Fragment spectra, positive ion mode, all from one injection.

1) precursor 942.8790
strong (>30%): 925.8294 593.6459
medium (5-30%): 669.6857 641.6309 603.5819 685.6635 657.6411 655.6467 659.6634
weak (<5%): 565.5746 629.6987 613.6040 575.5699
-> Best ion formula, uncertain: C61H116NO5+. A better scan would help confirm this. Much of the strong signal is not assigned to this ion. Eluted at 73.4 min.

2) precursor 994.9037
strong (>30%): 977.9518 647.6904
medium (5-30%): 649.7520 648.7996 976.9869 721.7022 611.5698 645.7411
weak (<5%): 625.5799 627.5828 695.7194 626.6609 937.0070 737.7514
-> Best ion formula, uncertain: C65H118NO5+. The selected precursor is its M+2 isotope peak. Eluted at 73.4 min.

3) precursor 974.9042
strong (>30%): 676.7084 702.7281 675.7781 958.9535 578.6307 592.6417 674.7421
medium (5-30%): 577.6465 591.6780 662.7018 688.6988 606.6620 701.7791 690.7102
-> Best ion formula, uncertain: C62H120NO6+. Eluted at 73.4 min.

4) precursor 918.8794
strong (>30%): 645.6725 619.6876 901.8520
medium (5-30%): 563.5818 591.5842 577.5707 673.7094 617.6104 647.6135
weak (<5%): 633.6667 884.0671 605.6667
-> Best ion formula, uncertain: C59H116NO5+. A better scan would help confirm this. Eluted at 73.5 min.

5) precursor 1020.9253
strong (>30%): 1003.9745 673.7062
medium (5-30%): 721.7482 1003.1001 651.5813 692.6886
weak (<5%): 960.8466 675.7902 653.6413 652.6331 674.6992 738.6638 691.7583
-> Best ion formula, uncertain: C67H122NO5+. A better scan would help confirm this. Eluted at 73.5 min.

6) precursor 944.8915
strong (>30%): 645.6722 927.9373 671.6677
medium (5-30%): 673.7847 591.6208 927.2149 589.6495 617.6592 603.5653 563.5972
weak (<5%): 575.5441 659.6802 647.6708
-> Best ion formula, uncertain: C61H118NO5+. A better scan would help confirm this. Eluted at 73.5 min.

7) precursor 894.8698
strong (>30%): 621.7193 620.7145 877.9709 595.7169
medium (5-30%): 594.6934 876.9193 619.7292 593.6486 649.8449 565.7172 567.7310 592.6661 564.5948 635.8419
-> Best ion formula, uncertain: C57H114NO5+. The selected precursor is its M+2 isotope peak. Eluted at 73.6 min.

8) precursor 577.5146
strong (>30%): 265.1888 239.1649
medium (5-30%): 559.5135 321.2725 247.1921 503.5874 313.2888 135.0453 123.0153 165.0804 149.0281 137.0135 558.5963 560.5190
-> The ion is C37H69O4+. A better scan would help confirm this. Eluted at 73.6 min.

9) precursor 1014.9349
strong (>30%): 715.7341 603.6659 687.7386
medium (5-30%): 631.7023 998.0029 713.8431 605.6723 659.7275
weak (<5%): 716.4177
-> The ion is C65H124NO6+. Class: Glycerolipids. A better scan would help confirm this. Eluted at 73.6 min.
Assigned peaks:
m/z 715.7341 C49H95O2+
m/z 687.7386 C48H95O+

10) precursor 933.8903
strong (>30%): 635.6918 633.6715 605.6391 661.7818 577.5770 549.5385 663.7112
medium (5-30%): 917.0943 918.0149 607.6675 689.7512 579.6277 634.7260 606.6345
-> Best ion formula, uncertain: C59H117N2O5+. A better scan would help confirm this. Eluted at 73.7 min.

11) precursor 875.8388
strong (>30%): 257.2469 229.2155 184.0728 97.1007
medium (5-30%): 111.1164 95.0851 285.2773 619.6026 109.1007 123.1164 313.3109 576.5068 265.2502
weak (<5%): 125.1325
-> Low-mass fragments fit 123.1164 C9H15+, 111.1164 C8H15+, 109.1007 C8H13+, 97.1007 C7H13+, 95.0851 C7H11+. No formula scored well. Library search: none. Eluted at 73.7 min.

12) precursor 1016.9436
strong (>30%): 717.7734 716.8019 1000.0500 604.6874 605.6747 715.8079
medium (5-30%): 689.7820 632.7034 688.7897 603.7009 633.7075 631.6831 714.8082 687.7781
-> Best ion formula, uncertain: C65H124NO6+. The selected precursor is its M+2 isotope peak. Eluted at 73.7 min.

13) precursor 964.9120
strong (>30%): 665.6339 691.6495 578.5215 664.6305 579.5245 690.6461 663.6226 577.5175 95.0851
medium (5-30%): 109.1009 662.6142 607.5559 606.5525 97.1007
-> Low-mass fragments fit 109.1009 C8H13+, 97.1007 C7H13+, 95.0851 C7H11+. No formula scored well. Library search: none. Eluted at 73.7 min.

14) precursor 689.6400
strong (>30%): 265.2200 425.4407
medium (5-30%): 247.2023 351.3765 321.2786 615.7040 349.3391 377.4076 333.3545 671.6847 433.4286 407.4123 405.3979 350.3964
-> Best ion formula, uncertain: C45H85O4+. A better scan would help confirm this. Eluted at 73.8 min.

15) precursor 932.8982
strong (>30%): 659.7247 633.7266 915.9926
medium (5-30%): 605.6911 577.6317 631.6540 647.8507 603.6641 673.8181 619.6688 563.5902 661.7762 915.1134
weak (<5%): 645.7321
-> The ion is C60H118NO5+. A better scan would help confirm this. Eluted at 73.8 min.

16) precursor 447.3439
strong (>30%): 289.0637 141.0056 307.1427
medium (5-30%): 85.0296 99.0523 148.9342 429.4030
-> Best ion formula, uncertain: C28H47O4+. A better scan would help confirm this. Much of the strong signal is not assigned to this ion. Eluted at 73.9 min.

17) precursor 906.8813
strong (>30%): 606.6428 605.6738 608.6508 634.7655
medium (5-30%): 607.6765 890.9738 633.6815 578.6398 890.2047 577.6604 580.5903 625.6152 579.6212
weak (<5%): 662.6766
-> Best ion formula, uncertain: C58H116NO5+. A better scan would help confirm this. Eluted at 73.9 min.

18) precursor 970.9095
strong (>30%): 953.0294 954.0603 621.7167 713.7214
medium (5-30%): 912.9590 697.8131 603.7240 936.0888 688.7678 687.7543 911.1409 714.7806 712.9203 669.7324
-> Best ion formula, uncertain: C63H120NO5+. A better scan would help confirm this. Eluted at 73.9 min.

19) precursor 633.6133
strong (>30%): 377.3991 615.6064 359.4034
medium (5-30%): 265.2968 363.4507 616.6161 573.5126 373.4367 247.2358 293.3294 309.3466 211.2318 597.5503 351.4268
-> Losses from the precursor: H2O to 615.6064. No formula scored well. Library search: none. Eluted at 73.9 min.

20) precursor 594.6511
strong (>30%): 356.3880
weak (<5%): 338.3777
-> Best ion formula, uncertain: C40H84NO+. A better scan would help confirm this. Eluted at 74.0 min.
Assigned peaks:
m/z 356.3880 C23H50NO+
m/z 338.3777 C23H48N+

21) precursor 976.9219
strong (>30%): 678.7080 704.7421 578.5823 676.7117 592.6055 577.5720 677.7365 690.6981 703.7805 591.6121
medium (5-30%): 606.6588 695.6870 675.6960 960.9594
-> Best ion formula, uncertain: C62H122NO6+. Eluted at 74.0 min.

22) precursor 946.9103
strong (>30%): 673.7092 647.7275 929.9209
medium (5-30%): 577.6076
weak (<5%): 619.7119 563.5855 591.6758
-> Best ion formula, uncertain: C61H120NO5+. A better scan would help confirm this. Eluted at 74.1 min.
Assigned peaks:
m/z 619.7119 C44H91+

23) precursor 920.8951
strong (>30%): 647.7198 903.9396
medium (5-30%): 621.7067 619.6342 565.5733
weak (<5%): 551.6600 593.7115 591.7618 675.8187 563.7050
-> Best ion formula, uncertain: C59H118NO5+. A better scan would help confirm this. Eluted at 74.1 min.

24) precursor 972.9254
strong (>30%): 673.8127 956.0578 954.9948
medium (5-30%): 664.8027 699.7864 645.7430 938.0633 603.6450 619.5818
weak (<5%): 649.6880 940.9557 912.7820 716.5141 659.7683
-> Best ion formula, uncertain: C63H122NO5+. A better scan would help confirm this. Eluted at 74.1 min.

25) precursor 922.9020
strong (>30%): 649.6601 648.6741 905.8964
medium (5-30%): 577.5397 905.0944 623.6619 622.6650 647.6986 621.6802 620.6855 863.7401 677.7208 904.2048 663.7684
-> Best ion formula, uncertain: C59H118NO5+. The selected precursor is its M+2 isotope peak. Eluted at 74.1 min.

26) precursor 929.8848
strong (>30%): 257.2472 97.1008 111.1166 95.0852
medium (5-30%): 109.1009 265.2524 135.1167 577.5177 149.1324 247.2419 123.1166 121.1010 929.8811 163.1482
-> Ion C61H117O5+, likely [M+H]+ of C61H116O5; structure open. Eluted at 74.1 min.
Assigned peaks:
m/z 929.8811 precursor
m/z 577.5177 C37H69O4+
m/z 265.2524 C18H33O+
m/z 257.2472 C16H33O2+
m/z 247.2419 C18H31+
m/z 163.1482 C12H19+
m/z 149.1324 C11H17+
m/z 135.1167 C10H15+
m/z 123.1166 C9H15+
m/z 121.1010 C9H13+
m/z 111.1166 C8H15+
m/z 109.1009 C8H13+
m/z 97.1008 C7H13+
m/z 95.0852 C7H11+

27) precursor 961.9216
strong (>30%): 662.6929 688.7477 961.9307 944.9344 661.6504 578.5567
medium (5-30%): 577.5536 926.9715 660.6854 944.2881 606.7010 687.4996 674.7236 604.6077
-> Best ion formula, uncertain: C61H121N2O5+. This ion alone may not settle the call. Eluted at 74.2 min.

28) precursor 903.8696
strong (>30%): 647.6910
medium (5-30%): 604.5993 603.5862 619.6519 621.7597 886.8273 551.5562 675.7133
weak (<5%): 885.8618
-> Best ion formula, uncertain: C59H115O5+. A better scan would help confirm this. Eluted at 74.3 min.

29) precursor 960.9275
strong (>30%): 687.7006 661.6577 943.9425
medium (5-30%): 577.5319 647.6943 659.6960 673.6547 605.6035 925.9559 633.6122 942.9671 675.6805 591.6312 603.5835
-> Best ion formula, uncertain: C62H122NO5+. Eluted at 74.3 min.

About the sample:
Organism: Homo sapiens
MS platform: LTQ Orbitrap Velos
Treatment: MERS-CoV expressing RFP infection
Time: 12 hours
Material: Calu-3 2B4 cells
Method: lipidomics, positive mode
Title: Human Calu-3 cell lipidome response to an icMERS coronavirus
